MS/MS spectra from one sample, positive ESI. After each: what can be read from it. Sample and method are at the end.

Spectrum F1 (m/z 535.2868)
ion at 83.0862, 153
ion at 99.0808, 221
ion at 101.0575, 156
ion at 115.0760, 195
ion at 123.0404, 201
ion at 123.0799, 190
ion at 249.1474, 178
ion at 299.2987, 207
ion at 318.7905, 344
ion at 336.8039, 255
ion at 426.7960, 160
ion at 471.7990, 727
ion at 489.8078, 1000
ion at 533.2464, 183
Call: By mass alone: 115.0760 C6H11O2+, 83.0862 C6H11+. RT = 9.6 min

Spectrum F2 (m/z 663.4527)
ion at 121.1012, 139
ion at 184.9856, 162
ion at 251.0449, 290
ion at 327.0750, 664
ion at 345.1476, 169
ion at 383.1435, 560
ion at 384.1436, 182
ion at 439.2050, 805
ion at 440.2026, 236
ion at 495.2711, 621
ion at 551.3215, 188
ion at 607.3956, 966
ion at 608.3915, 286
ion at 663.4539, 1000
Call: Best ion formula, uncertain: C42H64O4P+. RT = 9.7 min

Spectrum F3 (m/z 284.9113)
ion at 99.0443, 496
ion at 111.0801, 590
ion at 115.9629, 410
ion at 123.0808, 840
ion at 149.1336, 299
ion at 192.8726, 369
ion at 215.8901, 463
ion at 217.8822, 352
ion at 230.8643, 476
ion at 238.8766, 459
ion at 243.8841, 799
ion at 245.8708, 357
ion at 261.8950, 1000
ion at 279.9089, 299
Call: No confident match or formula. RT = 9.7 min

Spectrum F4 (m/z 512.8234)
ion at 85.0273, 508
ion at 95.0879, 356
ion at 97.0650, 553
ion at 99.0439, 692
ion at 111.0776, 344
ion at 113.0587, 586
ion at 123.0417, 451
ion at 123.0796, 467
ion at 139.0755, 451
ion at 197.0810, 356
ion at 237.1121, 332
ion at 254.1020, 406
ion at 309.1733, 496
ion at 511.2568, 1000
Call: Unknown. RT = 9.7 min

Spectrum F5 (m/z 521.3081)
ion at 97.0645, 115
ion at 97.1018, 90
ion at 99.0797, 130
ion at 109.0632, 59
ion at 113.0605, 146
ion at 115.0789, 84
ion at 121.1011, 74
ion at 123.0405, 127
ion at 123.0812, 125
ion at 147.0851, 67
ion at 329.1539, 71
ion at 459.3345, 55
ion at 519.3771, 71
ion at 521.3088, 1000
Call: By mass alone: 123.0812 C8H11O+, 121.1011 C9H13+, 113.0605 C6H9O2+, 97.1018 C7H13+. RT = 9.7 min

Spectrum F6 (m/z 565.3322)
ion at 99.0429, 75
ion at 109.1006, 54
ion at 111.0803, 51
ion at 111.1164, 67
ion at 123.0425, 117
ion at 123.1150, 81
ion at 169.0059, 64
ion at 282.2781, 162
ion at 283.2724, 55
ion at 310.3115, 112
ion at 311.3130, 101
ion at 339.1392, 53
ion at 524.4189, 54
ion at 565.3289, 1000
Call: By mass alone: 111.1164 C8H15+, 109.1006 C8H13+. RT = 9.8 min

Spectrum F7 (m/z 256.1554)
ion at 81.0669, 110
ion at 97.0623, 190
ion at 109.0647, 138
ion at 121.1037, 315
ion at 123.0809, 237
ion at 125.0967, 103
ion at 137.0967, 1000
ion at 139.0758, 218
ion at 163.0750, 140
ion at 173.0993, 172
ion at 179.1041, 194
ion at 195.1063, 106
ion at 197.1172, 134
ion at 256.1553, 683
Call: Best ion formula, uncertain: C13H22NO4+. RT = 9.9 min.
Peaks:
- 109.0647: C7H9O+
- 123.0809: C8H11O+
- 125.0967: C8H13O+
- 137.0967: C9H13O+
- 139.0758: C8H11O2+
- 163.0750: C10H11O2+ (C3H11NO2 lost)
- 197.1172: C11H17O3+ (C2H5NO lost)
- 256.1553: C13H22NO4+ precursor

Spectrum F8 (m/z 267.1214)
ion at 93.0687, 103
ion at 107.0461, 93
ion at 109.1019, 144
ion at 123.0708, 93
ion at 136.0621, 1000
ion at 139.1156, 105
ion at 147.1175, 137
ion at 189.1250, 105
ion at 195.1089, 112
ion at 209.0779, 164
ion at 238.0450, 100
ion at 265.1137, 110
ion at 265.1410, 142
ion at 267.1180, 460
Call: Ion C10H15N6O3+, likely [M+H]+ of C10H14N6O3; structure open. A better scan would help confirm this. RT = 10.0 min.
Peaks:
- 107.0461: C2H7N2O3+
- 136.0621: C5H6N5+
- 209.0779: C7H9N6O2+ (C3H6O lost)
- 267.1180: C10H15N6O3+ precursor

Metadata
Sample origin: Eggerthella lenta
MS platform: maXis
Preparation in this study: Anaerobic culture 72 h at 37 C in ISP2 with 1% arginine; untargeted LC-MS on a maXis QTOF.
Sample: method: maXis; medium: ISP2 with 1% arginine; setting: anaerobic, 37 C; strain: 22C; time: 72 h
Study: UCSF E lenta cultures of 30 isolates
